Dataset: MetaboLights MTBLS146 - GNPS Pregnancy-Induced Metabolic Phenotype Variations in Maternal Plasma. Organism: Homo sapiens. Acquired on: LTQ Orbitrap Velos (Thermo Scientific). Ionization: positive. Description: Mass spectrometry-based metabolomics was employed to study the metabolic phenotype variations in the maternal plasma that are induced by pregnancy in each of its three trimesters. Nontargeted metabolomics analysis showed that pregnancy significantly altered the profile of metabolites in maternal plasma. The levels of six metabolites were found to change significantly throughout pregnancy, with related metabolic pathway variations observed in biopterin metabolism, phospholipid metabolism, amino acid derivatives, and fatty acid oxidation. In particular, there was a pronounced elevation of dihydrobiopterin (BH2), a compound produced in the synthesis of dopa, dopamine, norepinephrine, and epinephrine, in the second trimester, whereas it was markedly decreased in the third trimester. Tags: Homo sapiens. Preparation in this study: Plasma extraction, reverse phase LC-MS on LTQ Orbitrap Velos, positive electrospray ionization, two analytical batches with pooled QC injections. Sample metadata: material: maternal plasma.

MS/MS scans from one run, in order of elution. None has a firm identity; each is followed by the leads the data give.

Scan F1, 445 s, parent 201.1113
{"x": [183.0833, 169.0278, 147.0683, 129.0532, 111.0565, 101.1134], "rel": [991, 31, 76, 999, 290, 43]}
Ion formula probably C10H17O4+. This scan alone may not settle the call. Much of the strong signal is not assigned to this ion.

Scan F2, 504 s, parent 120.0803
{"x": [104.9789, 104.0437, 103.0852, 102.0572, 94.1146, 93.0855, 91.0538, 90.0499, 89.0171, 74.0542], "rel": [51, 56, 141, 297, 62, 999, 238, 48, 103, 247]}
Ion formula probably C8H10N+. This scan alone may not settle the call. Much of the strong signal is not assigned to this ion.

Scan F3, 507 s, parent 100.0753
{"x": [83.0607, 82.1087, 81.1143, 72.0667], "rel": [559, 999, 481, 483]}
Ion formula probably C5H10NO+. Much of the strong signal is not assigned to this ion.

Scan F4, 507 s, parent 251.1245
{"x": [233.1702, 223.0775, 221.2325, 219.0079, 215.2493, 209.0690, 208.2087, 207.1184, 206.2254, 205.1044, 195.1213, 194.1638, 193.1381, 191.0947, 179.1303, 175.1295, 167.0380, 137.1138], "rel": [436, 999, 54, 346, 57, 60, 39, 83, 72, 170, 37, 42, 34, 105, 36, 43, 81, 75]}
Composition C12H20NaO4+; not identified further. This ion alone may not settle the call. Much of the strong signal is not assigned to this ion.

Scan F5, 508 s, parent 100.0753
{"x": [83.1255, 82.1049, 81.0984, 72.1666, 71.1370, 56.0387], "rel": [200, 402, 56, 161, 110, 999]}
Ion formula probably C5H10NO+. This scan alone may not settle the call. Much of the strong signal is not assigned to this ion.

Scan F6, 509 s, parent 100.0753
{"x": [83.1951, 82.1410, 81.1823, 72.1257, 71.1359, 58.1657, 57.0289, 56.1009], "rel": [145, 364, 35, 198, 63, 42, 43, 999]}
Ion formula probably C5H10NO+. This scan alone may not settle the call. Much of the strong signal is not assigned to this ion.

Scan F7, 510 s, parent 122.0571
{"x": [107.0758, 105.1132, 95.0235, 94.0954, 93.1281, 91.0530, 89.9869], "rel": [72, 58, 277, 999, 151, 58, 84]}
Ion formula probably C5H9NNaO+. This ion alone may not settle the call. Much of the strong signal is not assigned to this ion.

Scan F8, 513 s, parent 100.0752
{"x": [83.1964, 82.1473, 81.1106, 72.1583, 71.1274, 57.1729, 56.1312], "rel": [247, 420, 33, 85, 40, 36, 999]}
Composition C5H10NO+; not identified further. This scan alone may not settle the call. Much of the strong signal is not assigned to this ion.

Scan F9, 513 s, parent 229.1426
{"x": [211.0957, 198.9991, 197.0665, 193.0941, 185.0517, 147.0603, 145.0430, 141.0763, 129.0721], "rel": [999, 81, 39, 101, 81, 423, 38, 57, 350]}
Ion formula probably C12H21O4+. This scan alone may not settle the call. Much of the strong signal is not assigned to this ion.

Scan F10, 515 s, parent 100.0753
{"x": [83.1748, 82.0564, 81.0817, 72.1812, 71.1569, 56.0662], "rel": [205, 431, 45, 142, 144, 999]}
Ion formula probably C5H10NO+. This scan alone may not settle the call. Much of the strong signal is not assigned to this ion.

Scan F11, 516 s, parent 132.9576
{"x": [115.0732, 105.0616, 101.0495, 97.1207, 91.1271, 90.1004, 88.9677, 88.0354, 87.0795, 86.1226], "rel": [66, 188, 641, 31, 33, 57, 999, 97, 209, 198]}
Likely inorganic or metal-containing ion. This scan alone may not settle the call.

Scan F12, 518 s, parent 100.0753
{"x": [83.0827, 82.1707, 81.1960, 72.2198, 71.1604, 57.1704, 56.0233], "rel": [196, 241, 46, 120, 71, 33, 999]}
Ion formula probably C5H10NO+. Much of the strong signal is not assigned to this ion.

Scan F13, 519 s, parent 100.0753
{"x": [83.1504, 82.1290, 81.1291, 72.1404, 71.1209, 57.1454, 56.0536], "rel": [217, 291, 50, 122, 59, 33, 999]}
Composition C5H10NO+; not identified further. This scan alone may not settle the call. Much of the strong signal is not assigned to this ion.

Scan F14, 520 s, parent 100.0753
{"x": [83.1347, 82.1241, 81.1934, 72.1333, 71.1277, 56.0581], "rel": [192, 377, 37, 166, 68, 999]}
Ion formula probably C5H10NO+. This scan alone may not settle the call. Much of the strong signal is not assigned to this ion.

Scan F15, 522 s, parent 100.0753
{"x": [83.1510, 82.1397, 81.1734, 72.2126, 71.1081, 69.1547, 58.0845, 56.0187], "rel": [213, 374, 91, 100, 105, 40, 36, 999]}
Ion formula probably C5H10NO+. This scan alone may not settle the call. Much of the strong signal is not assigned to this ion.

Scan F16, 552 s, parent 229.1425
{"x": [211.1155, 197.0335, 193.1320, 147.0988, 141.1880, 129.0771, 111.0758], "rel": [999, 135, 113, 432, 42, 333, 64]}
Ion formula probably C12H21O4+. This scan alone may not settle the call. Much of the strong signal is not assigned to this ion.

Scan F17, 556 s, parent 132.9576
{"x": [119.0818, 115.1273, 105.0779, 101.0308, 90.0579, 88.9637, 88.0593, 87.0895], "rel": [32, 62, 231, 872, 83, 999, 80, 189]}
Likely inorganic or metal-containing ion. This scan alone may not settle the call.

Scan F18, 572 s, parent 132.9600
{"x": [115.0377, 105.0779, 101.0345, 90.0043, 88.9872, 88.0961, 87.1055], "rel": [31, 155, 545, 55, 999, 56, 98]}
Likely inorganic or metal-containing ion. This scan alone may not settle the call.

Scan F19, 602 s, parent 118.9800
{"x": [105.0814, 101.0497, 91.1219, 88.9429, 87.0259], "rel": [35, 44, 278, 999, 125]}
Likely inorganic or metal-containing ion. This scan alone may not settle the call.

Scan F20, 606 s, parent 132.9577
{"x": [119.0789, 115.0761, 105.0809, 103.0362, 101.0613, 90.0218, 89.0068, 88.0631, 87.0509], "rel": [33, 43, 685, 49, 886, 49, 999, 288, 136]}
Likely inorganic or metal-containing ion. This scan alone may not settle the call.

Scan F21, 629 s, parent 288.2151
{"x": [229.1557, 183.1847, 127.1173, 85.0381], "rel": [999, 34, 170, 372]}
Ion formula probably C15H30NO4+. This scan alone may not settle the call. Much of the strong signal is not assigned to this ion.

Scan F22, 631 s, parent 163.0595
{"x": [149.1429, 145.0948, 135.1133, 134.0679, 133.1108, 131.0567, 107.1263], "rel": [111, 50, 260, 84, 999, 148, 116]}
Ion formula probably C6H11O5+. This scan alone may not settle the call. Much of the strong signal is not assigned to this ion.

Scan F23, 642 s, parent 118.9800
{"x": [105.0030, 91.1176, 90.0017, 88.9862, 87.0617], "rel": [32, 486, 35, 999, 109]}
Likely inorganic or metal-containing ion. This scan alone may not settle the call.

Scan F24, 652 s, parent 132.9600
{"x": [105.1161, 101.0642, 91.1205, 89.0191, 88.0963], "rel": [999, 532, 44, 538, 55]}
Likely inorganic or metal-containing ion. This scan alone may not settle the call.

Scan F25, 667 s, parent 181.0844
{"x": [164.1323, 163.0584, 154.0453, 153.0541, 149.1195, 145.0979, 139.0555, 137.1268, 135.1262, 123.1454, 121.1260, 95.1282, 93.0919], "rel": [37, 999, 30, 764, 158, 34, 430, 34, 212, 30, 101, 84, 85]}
Ion formula probably C10H13O3+. This scan alone may not settle the call. Much of the strong signal is not assigned to this ion.
